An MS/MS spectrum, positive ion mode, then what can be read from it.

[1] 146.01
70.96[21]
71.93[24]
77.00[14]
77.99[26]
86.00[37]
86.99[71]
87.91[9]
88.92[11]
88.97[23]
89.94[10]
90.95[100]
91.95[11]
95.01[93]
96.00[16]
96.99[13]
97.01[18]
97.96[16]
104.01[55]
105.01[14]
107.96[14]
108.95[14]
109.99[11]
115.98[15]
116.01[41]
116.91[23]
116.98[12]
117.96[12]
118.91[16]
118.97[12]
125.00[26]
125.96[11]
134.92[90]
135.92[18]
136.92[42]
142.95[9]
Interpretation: Likely inorganic or metal-containing ion. Estimated probability 0.80. Observed at 122 s.

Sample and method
Mass spectrometer: Maxis II HD Bruker q-TOF
Study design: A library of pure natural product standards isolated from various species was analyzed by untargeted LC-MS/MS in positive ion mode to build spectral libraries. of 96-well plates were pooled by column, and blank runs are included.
Sample metadata: run type: standard
Project: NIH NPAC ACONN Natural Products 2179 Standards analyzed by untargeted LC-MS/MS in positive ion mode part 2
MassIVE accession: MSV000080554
